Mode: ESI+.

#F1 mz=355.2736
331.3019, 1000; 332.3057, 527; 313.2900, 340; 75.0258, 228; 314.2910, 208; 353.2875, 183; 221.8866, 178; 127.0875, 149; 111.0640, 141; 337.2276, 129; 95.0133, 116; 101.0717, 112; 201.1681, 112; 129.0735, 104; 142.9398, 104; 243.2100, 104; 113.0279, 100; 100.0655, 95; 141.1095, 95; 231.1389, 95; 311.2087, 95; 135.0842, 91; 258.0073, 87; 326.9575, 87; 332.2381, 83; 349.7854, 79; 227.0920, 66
Fragments with one fitting formula: 101.0717 C4H9N2O+, 95.0133 C5H3O2+. No formula scored well. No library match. It comes off at 6.9 min.

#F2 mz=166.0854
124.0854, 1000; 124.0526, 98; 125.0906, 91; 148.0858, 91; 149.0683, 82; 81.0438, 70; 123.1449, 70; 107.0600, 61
Tentative composition C9H12NO2+. This scan alone may not settle the call. It comes off at 7.1 min.

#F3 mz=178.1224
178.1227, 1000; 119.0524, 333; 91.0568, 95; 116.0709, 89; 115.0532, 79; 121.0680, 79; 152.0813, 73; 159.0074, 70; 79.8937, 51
The ion is C11H16NO+. It comes off at 7.1 min.

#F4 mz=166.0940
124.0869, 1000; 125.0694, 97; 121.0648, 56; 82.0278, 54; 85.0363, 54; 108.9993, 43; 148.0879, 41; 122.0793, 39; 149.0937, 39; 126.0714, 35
No formula scored well. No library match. It comes off at 7.4 min.

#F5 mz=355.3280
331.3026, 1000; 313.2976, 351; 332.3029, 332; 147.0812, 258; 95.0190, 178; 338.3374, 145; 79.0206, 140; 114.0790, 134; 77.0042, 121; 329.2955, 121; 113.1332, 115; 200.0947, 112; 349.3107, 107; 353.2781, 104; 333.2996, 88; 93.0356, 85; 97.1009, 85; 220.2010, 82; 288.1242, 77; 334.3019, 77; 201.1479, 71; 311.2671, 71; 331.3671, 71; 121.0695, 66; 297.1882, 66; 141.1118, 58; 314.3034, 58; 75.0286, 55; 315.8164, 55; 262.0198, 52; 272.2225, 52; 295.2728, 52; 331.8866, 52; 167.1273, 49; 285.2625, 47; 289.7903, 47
Fragments with one fitting formula: 113.1332 C8H17+, 97.1009 C7H13+. No formula scored well. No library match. It comes off at 7.5 min.

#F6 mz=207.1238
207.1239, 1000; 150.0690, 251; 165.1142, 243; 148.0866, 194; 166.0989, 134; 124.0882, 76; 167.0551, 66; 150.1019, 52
The ion is C10H15N4O+. It comes off at 7.5 min.

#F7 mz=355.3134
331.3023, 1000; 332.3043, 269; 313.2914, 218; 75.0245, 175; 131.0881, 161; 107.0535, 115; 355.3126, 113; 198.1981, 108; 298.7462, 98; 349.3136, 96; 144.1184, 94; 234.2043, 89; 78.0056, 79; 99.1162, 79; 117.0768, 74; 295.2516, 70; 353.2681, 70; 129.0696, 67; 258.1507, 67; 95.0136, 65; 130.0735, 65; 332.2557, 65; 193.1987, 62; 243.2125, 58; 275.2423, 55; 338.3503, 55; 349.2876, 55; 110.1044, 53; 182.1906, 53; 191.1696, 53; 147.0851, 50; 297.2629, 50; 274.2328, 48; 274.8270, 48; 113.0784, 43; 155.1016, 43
Fragments with one fitting formula: 129.0696 C10H9+, 99.1162 C7H15+, 95.0136 C5H3O2+. No formula scored well. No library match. It comes off at 7.8 min.

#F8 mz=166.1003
166.0977, 1000 (C8H12N3O+ precursor); 124.0870, 368 (C6H10N3+ (C2H2O lost)); 84.0451, 136 (C4H6NO+ (C4H6N2 lost)); 124.0681, 49; 125.0734, 49; 108.0444, 37 (C6H6NO+ (C2H6N2 lost)); 136.0991, 34; 123.0953, 30
Ion C8H12N3O+, likely [M+H]+ of C8H11N3O; structure open. It comes off at 8.3 min.
Structure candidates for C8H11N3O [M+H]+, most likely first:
  N-(2,4-diaminophenyl)acetamide, CC(=O)Nc1ccc(N)cc1N, p=0.06
  CC(=O)Nc1ccc(C)c(N)n1 (in silico), p=0.05
  CC(=O)Nc1nc(N)ccc1C (in silico), p=0.04
  CC(=O)Nc1cc(C)cc(N)n1 (in silico), p=0.04
  not listed, p=0.81

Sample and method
Acquired on: maXis
Study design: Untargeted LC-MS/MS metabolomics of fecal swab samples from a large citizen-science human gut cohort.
Run details: run type: blank
Title: AmericanGut3K dataset
